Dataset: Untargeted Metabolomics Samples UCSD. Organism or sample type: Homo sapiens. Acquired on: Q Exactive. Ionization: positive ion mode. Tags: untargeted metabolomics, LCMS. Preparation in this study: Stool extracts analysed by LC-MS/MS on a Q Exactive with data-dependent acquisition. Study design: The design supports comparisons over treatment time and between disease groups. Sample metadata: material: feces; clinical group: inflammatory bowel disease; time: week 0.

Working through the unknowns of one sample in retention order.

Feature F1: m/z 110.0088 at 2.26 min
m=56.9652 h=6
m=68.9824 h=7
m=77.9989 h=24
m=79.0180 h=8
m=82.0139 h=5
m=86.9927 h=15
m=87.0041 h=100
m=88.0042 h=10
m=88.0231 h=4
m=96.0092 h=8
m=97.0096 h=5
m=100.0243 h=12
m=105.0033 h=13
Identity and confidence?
Probably not a sample metabolite as such: magnesium adduct ion, MgC3H4NO2+. (p = 0.94)

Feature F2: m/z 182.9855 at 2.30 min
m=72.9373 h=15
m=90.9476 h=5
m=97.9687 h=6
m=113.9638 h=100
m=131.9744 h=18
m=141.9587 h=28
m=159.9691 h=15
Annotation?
Likely inorganic or metal-containing ion. (p = 0.80)

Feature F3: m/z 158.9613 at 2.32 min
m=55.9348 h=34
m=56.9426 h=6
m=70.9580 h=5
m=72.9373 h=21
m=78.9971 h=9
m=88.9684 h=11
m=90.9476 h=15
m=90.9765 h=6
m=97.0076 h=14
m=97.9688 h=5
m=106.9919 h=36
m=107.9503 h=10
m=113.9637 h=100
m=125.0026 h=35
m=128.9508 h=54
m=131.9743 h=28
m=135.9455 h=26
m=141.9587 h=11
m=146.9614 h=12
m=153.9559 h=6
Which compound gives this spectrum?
Likely inorganic or metal-containing ion. (p = 0.80)

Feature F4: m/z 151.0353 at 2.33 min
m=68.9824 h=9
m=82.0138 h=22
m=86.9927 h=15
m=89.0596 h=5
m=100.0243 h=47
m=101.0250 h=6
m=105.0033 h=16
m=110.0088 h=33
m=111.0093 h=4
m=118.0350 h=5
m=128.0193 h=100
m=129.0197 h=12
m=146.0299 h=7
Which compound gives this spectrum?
Probably not a sample metabolite as such: magnesium adduct ion, MgC5H7N2O2+. (p = 0.79)

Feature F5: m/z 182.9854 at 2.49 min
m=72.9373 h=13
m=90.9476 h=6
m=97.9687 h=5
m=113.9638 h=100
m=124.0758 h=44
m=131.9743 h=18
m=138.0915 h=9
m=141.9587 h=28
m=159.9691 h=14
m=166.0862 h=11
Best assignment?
Likely inorganic or metal-containing ion. (p = 0.80)

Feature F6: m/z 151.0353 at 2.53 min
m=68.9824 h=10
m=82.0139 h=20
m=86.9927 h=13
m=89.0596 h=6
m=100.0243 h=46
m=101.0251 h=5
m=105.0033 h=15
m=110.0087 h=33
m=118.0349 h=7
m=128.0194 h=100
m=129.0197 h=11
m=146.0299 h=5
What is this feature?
Probably not a sample metabolite as such: magnesium adduct ion, MgC5H7N2O2+. (p = 0.79)

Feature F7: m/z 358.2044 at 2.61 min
m=70.0654 h=31 "C4H8N+"
m=81.0700 h=10 "C6H9+"
m=86.0965 h=79 "C5H12N+"
m=91.8910 h=15
m=95.0854 h=26 "C7H11+"
m=103.0390 h=13 "C4H7O3+"
m=105.0701 h=13 "C8H9+"
m=107.0856 h=11 "C8H11+"
m=110.0714 h=9
m=116.0706 h=12 "C5H10NO2+"
m=119.0857 h=13 "C9H11+"
m=121.1012 h=34 "C9H13+"
m=122.0272 h=9 "C3H8NO2S+"
m=128.0707 h=27 "C6H10NO2+"
m=131.0856 h=12 "C10H11+"
m=132.1019 h=13 "C6H14NO2+"
m=145.1013 h=23 "C11H13+"
m=155.1178 h=9
m=159.0804 h=31 "C11H11O+"
m=159.1167 h=19 "C12H15+"
m=161.1324 h=9 "C12H17+"
m=174.0762 h=12 "C7H12NO4+"
m=177.0909 h=11 "C11H13O2+"
m=199.1487 h=12 "C15H19+"
m=200.1395 h=38
m=201.1236 h=49
m=201.1641 h=100 "C15H21+"
m=202.1678 h=15
m=219.1747 h=16 "C15H23O+"
m=229.1182 h=14
m=233.1352 h=11 "C15H21S+"
m=247.3079 h=8
m=252.8221 h=9
m=298.9859 h=8
m=322.1832 h=17 "C18H28NO2S+ (2 H2O lost)"
m=340.1935 h=12 "C18H30NO3S+ (H2O lost)"
What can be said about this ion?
Tentative composition C18H32NO4S+. (p = 0.73)

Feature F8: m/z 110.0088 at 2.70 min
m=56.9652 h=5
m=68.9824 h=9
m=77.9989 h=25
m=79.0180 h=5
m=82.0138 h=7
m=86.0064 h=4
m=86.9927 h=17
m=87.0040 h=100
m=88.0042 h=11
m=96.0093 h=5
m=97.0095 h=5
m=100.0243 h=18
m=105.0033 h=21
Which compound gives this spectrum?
Probably not a sample metabolite as such: magnesium adduct ion, MgC3H4NO2+. (p = 0.94)

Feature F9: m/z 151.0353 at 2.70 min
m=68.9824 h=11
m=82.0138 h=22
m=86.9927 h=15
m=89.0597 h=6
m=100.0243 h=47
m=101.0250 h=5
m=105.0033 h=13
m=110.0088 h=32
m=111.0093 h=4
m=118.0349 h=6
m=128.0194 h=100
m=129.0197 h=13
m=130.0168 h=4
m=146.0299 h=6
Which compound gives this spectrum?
Probably not a sample metabolite as such: magnesium adduct ion, MgC5H7N2O2+. (p = 0.79)

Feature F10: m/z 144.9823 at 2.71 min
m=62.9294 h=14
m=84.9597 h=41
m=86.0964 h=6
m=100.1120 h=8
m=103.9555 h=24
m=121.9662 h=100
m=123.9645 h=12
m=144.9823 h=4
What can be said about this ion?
Likely inorganic or metal-containing ion. (p = 0.80)

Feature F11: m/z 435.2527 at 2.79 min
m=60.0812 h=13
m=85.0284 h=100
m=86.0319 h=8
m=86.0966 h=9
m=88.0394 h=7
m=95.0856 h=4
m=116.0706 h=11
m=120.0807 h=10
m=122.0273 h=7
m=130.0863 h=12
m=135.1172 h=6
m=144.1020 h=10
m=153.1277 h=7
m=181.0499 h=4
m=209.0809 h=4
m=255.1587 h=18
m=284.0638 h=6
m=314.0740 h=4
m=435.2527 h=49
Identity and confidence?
By mass alone: 153.1277 C10H17O+, 144.1020 C7H14NO2+, 135.1172 C10H15+, 130.0863 C6H12NO2+, 120.0807 C8H10N+, 116.0706 C5H10NO2+, 88.0394 C3H6NO2+, 86.0966 C5H12N+, 85.0284 C4H5O2+, 60.0812 C3H10N+. Possible markers: 85.0284 (the acylcarnitine marker). Ranked ion formulas (unconfirmed): C20H39N2O6S+ 0.10. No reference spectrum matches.

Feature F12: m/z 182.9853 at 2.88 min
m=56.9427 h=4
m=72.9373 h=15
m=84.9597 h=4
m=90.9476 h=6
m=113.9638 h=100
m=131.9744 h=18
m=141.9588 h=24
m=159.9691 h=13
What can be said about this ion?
Likely inorganic or metal-containing ion. (p = 0.80)

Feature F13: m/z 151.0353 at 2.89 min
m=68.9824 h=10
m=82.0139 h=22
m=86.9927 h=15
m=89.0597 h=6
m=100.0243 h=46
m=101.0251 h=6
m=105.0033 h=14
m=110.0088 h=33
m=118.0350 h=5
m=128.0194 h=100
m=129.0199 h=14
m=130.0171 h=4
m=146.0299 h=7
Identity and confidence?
Probably not a sample metabolite as such: magnesium adduct ion, MgC5H7N2O2+. (p = 0.79)

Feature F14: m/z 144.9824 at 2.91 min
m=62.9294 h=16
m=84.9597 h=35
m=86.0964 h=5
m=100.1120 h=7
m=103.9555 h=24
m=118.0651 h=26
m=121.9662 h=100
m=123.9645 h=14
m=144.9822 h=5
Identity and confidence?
Likely inorganic or metal-containing ion. (p = 0.80)

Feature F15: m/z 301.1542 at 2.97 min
m=72.0811 h=5 "C4H10N+"
m=89.0597 h=7
m=90.0913 h=52 "C4H12NO+"
m=122.0601 h=13 "C7H8NO+"
m=124.0758 h=10 "C7H10NO+"
m=153.0703 h=5 "C12H9+"
m=180.1020 h=87 "C10H14NO2+"
m=181.0649 h=8 "C13H9O+"
m=181.1056 h=5
m=213.0910 h=100 "C14H13O2+ (C3H8N2O lost)"
m=214.0948 h=5
m=267.1592 h=4
m=285.1231 h=10 "C16H17N2O3+ (CH4 lost)"
m=301.1548 h=5 "C17H21N2O3+ precursor"
Annotation?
Ion C17H21N2O3+, likely [M+H]+ of C17H20N2O3; structure open. (p = 0.84)
